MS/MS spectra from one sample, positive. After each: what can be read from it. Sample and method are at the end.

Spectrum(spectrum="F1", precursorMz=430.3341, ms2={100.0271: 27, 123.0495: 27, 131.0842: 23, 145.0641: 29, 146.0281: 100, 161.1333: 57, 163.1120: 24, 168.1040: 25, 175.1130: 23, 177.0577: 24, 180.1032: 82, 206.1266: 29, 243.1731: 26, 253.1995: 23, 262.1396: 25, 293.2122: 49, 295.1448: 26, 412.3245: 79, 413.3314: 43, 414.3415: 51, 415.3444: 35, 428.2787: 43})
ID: Ion formula probably C27H44NO3+. Much of the strong signal is not assigned to this ion. It comes off at 6.2 min.

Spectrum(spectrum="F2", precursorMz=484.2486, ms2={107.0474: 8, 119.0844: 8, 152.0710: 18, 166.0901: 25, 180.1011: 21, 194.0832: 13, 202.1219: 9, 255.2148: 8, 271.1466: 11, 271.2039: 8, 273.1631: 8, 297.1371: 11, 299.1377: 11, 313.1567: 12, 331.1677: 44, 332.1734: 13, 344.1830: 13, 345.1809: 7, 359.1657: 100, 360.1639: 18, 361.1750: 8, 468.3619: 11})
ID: Ion C26H34N3O6+, likely [M+H]+ of C26H33N3O6; structure open. Likely class: Tetrapyrroles and derivatives. This scan alone may not settle the call. It comes off at 5.9 min.
Assigned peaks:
m/z 152.0710 C8H10NO2+
m/z 194.0832 C10H12NO3+
m/z 271.1466 C16H19N2O2+
m/z 271.2039 C14H27N2O3+
m/z 273.1631 C16H21N2O2+
m/z 297.1371 C18H19NO3+•
m/z 299.1377 C14H21NO6+•
m/z 313.1567 C18H21N2O3+
m/z 331.1677 C18H23N2O4+
m/z 344.1830 C15H26N3O6+
m/z 345.1809 C19H25N2O4+
m/z 359.1657 C24H23O3+
m/z 360.1639 C23H22NO3+
m/z 361.1750 C19H25N2O5+

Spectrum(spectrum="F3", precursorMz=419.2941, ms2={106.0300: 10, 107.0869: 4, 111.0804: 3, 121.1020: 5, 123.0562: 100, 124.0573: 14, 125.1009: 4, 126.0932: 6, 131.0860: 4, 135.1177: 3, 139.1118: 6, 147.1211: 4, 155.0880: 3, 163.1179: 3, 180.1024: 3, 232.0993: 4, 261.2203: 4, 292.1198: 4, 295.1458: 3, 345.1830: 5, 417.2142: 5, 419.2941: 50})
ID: Small ions: 126.0932 C7H12NO+. Tentative formulas, best first: C24H39N2O4+ (62% of fragment height). It comes off at 6.2 min.

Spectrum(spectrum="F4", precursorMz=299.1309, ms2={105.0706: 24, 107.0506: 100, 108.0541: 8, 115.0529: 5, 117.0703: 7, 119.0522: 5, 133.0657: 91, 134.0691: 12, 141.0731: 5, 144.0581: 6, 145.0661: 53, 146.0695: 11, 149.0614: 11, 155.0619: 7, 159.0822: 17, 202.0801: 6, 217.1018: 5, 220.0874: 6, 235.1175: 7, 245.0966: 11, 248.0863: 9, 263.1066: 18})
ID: [M+H]+ of C18H18O4, probably Enterolactone, O=C1OCC(Cc2cccc(O)c2)C1Cc1cccc(O)c1. Likely class: Furanoid lignans. It comes off at 6.0 min.
Assigned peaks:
m/z 105.0706 C8H9+
m/z 107.0506 C7H7O+
m/z 117.0703 C9H9+
m/z 133.0657 C9H9O+
m/z 145.0661 C10H9O+
m/z 149.0614 C9H9O2+
m/z 159.0822 C11H11O+
m/z 217.1018 C17H13+ loss of CH6O4
m/z 245.0966 C18H13O+ loss of 3 H2O
m/z 263.1066 C18H15O2+ loss of 2 H2O
Chance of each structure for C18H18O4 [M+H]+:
86% Enterolactone, O=C1OCC(Cc2cccc(O)c2)C1Cc1cccc(O)c1
14% not listed

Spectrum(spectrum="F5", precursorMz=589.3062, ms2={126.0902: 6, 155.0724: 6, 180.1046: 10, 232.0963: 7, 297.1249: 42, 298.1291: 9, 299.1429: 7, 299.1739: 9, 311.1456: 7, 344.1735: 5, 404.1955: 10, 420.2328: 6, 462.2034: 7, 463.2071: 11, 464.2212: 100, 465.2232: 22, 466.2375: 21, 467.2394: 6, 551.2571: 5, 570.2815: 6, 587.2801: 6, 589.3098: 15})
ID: Ion C33H41N4O6+, likely [M+H]+ of C33H40N4O6; structure open. Likely class: Tetrapyrroles and derivatives. It comes off at 6.3 min.
Assigned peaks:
m/z 297.1249 C17H17N2O3+
m/z 299.1739 C13H23N4O4+
m/z 311.1456 C23H19O+
m/z 462.2034 C26H28N3O5+
m/z 463.2071 C30H27N2O3+
m/z 589.3098 precursor
Chance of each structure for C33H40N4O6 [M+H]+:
47% CCC1=C(C)C(C=c2[nH]c(=Cc3[nH]c(CC4NC(=O)C(C)=C4CC)c(C)c3CCC(=O)O)c(CCC(=O)O)c2C)=NC1=O
53% not listed

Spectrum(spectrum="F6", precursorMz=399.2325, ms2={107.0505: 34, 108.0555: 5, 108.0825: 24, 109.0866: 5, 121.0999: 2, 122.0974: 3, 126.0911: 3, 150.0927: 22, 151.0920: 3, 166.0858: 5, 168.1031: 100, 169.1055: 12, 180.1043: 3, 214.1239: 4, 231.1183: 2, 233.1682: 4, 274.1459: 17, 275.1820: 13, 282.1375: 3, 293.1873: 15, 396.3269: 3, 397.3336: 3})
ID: Ion C23H31N2O4+, likely [M+H]+ of C23H30N2O4; structure open. It comes off at 6.1 min.
Assigned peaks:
m/z 107.0505 C7H7O+
m/z 108.0825 C7H10N+
m/z 150.0927 C9H12NO+
m/z 168.1031 C9H14NO2+
m/z 214.1239 C14H16NO+
m/z 274.1459 C16H20NO3+
m/z 275.1820 C21H23+
m/z 293.1873 C16H25N2O3+

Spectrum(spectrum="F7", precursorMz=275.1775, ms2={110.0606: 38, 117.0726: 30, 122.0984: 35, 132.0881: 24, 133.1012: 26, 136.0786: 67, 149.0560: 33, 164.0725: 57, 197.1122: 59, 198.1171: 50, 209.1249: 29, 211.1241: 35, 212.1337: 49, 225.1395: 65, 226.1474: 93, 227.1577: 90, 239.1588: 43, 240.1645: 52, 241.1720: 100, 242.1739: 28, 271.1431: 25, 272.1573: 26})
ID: Likely calcium adduct ion: CaC13H28N2Na+. It comes off at 6.0 min.

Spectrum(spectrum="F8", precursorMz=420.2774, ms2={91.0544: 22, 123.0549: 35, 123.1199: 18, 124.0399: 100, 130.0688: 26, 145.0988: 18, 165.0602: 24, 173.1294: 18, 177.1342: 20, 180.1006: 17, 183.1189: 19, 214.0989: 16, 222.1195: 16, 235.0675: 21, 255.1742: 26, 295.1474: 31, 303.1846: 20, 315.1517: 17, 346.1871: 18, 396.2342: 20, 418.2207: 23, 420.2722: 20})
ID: Ion formula probably C24H38NO5+. Much of the strong signal is not assigned to this ion. It comes off at 6.4 min.

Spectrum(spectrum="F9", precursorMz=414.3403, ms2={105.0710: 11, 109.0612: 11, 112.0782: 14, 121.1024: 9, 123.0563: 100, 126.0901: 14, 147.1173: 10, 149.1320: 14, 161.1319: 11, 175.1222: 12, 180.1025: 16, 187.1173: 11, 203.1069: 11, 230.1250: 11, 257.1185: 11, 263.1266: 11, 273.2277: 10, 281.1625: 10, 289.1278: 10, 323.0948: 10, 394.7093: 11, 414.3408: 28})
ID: Ion formula probably C27H44NO2+. Much of the strong signal is not assigned to this ion. It comes off at 5.9 min.

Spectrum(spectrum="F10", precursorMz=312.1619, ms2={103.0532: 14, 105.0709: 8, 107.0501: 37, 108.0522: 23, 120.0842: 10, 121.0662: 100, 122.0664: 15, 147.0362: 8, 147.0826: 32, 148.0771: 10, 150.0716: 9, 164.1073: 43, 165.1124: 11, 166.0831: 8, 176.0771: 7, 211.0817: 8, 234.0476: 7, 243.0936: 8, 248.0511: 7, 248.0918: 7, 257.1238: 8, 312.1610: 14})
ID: Ion C19H22NO3+, likely [M+H]+ of C19H21NO3; structure open. It comes off at 6.3 min.
Assigned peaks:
m/z 105.0709 C8H9+
m/z 107.0501 C7H7O+
m/z 121.0662 C8H9O+
m/z 148.0771 C9H10NO+
m/z 164.1073 C10H14NO+
m/z 312.1610 precursor

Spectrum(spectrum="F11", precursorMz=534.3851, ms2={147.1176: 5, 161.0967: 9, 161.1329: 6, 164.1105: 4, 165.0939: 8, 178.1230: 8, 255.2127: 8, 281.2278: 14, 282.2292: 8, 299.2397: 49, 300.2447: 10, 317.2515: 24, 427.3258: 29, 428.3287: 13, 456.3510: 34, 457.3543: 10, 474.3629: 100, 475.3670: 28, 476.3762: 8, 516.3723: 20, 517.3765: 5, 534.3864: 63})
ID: Neutral losses: H2O to 516.3723, C2H4O2 to 474.3629. Tentative formulas, best first: C31H52NO6+ (93% of fragment height). Under C31H52NO6+: fragments: 516.3723 C31H50NO5+, 476.3762 C29H50NO4+, 474.3629 C29H48NO4+, 456.3510 C29H46NO3+, 427.3258 C28H43O3+, 317.2515 C21H33O2+, 299.2397 C21H31O+, 281.2278 C21H29+, 255.2127 C19H27+, 178.1230 C11H16NO+, 161.1329 C12H17+, 161.0967 C11H13O+, 147.1176 C11H15+. It comes off at 6.2 min.

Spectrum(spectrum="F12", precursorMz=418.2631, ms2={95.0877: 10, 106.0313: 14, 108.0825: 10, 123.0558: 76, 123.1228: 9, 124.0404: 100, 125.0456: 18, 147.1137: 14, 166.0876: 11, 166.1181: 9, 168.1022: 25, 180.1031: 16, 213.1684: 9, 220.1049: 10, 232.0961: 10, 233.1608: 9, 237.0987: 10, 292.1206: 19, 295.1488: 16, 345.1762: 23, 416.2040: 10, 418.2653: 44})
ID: Ion formula probably C24H36NO5+. It comes off at 6.2 min.

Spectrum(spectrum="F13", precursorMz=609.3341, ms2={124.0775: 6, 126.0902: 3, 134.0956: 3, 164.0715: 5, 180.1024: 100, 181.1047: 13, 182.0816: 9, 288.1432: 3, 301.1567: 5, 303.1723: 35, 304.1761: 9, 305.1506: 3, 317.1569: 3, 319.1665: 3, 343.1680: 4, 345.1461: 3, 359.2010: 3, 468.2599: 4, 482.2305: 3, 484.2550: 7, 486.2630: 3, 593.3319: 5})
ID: Ion C33H45N4O7+, likely [M+H]+ of C33H44N4O7; structure open. Likely class: Tetrapyrroles and derivatives. It comes off at 5.9 min.
Assigned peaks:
m/z 124.0775 C7H10NO+
m/z 164.0715 C9H10NO2+
m/z 180.1024 C10H14NO2+
m/z 182.0816 C9H12NO3+
m/z 301.1567 C17H21N2O3+
m/z 303.1723 C17H23N2O3+
m/z 343.1680 C19H23N2O4+
Chance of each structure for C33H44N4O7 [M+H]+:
30% CCC1=C(C)C(Cc2[nH]c(Cc3[nH]c(CC4NC(=O)C(C)=C4CCO)c(C)c3CCC(=O)O)c(CCC(=O)O)c2C)NC1=O
4% CC=C1C(=O)NC(Cc2[nH]c(Cc3[nH]c(=CC4NC(=O)C(C)C4CC)c(=CO)c3CCC(=O)O)c(CCC(=O)O)c2C)C1C
4% CCC1C(=O)NC(Cc2[nH]c(Cc3[nH]c(C=C4NC(=O)C(C)C4CC)c(C)c3CCC(=O)O)c(CCC(=O)O)c2C)C1=CO
62% not listed

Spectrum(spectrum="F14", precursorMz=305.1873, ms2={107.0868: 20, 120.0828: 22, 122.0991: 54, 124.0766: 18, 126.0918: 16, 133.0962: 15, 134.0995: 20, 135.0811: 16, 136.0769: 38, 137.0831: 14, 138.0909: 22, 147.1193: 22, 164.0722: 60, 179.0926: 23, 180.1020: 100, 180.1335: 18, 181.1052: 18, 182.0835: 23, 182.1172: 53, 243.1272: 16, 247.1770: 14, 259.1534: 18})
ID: Small ions: 107.0868 C8H11+. It comes off at 5.9 min.

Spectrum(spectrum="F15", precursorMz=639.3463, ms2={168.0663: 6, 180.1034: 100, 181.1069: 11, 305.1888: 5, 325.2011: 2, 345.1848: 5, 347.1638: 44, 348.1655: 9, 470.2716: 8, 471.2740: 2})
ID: Ion C34H47N4O8+, likely [M+H]+ of C34H46N4O8; structure open. Likely class: Tetrapyrroles and derivatives. It comes off at 6.4 min.
Assigned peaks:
m/z 168.0663 C8H10NO3+
m/z 180.1034 C10H14NO2+
m/z 305.1888 C17H25N2O3+
m/z 470.2716 C31H36NO3+

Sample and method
Organism or sample type: Homo sapiens
Acquired on: maXis
Study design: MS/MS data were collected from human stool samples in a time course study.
Material: stool
Method: maXis instrument, MS/MS
Dataset: Human Stool Study from Human Stool
